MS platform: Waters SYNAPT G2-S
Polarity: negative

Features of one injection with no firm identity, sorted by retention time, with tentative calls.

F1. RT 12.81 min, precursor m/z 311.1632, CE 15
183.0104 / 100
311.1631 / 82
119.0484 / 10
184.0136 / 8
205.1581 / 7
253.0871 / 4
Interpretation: Tentative formulas, best first: C20H23O3- (score 0.30, explains 43%).

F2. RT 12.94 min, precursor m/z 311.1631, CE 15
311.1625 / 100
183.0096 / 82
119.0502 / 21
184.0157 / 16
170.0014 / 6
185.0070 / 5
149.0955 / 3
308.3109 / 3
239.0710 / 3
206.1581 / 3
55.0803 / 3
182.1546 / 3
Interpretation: Tentative formulas, best first: C20H23O3- (score 0.41, explains 54%).

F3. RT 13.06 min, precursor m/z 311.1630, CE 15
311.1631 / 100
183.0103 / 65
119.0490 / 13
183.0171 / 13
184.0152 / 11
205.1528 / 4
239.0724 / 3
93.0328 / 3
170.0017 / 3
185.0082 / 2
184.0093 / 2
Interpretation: Tentative formulas, best first: C20H23O3- (score 0.43, explains 51%).

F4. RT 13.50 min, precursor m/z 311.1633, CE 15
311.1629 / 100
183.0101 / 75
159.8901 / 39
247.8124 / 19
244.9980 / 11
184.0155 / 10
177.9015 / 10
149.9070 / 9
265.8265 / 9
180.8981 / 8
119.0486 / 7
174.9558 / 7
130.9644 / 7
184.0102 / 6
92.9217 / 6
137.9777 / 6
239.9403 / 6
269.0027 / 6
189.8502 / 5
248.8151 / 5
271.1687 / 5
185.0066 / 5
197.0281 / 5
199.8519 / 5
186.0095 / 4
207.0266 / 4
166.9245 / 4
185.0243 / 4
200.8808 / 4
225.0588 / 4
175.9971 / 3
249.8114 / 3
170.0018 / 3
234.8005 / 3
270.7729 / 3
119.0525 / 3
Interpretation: Tentative composition C20H23O3-. A better scan would help confirm this.

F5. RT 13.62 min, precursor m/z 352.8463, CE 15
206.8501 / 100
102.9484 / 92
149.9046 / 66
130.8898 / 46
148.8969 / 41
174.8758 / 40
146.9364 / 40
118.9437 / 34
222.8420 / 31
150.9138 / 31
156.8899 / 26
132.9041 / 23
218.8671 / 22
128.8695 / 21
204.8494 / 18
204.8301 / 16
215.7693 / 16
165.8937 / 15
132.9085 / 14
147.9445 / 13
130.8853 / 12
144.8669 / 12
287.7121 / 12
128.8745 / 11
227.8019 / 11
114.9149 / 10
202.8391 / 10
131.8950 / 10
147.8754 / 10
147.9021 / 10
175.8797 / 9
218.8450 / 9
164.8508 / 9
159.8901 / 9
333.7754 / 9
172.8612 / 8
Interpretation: Reads as inorganic or metal-containing ion. A better scan would help confirm this. Estimated probability 0.78.

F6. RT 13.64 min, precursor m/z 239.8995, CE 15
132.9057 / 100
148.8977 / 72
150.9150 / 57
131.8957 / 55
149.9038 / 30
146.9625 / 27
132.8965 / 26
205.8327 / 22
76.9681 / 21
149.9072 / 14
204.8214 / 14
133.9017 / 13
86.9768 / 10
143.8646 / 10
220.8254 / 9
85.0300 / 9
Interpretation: Reads as inorganic or metal-containing ion. A better scan would help confirm this. Estimated probability 0.78.

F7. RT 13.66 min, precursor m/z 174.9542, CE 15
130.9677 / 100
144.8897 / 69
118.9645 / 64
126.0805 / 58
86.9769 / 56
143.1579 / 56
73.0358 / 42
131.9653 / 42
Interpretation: Reads as inorganic or metal-containing ion. A better scan would help confirm this. Estimated probability 0.78.

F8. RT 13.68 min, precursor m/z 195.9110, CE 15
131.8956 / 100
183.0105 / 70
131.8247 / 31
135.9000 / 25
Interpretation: Reads as inorganic or metal-containing ion. A better scan would help confirm this. Estimated probability 0.78.

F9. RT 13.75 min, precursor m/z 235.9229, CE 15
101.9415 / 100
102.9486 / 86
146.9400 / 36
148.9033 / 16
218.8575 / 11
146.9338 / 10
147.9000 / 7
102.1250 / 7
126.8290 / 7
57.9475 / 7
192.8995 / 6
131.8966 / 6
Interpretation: Reads as inorganic or metal-containing ion. Estimated probability 0.80.

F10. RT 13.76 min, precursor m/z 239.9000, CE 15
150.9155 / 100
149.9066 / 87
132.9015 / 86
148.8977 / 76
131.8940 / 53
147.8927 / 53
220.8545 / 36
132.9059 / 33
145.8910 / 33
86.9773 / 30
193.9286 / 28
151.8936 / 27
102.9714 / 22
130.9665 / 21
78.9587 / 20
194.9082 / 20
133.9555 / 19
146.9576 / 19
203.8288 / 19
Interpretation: Reads as inorganic or metal-containing ion. Estimated probability 0.80.

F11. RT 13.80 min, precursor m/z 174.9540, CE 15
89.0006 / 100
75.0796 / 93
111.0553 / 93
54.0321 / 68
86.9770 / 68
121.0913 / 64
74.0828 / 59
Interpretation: Reads as inorganic or metal-containing ion. A better scan would help confirm this. Estimated probability 0.76.

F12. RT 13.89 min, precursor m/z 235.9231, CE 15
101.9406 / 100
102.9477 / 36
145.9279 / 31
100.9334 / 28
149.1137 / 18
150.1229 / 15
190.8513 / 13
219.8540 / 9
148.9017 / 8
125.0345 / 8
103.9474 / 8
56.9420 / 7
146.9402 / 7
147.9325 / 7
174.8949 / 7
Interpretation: Reads as inorganic or metal-containing ion. Estimated probability 0.80.

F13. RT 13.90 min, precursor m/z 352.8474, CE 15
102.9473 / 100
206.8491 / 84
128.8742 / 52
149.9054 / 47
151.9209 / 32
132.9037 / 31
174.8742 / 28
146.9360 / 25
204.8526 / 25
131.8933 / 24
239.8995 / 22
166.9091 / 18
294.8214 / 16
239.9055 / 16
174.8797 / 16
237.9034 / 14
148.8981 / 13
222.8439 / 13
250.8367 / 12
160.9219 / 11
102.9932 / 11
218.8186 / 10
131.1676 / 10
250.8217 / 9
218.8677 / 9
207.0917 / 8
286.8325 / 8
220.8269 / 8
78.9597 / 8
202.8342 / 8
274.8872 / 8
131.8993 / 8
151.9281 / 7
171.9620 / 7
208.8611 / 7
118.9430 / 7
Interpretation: Reads as inorganic or metal-containing ion. A better scan would help confirm this. Estimated probability 0.78.

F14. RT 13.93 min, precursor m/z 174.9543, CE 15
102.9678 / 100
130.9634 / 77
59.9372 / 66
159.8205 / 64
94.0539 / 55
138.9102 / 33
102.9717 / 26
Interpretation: Reads as inorganic or metal-containing ion. A better scan would help confirm this. Estimated probability 0.78.

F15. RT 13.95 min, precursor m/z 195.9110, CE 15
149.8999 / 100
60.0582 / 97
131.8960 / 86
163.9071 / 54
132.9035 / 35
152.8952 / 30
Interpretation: Ion formula C5HCl3NO-; adduct and structure open. A better scan would help confirm this. Much of the strong signal is not assigned to this ion.

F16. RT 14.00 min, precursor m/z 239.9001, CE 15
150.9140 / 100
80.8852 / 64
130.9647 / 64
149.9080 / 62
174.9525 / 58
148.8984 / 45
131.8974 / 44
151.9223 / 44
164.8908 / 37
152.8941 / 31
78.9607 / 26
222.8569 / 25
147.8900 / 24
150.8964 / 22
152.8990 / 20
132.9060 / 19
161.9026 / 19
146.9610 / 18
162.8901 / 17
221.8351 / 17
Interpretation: Reads as inorganic or metal-containing ion. A better scan would help confirm this. Estimated probability 0.77.
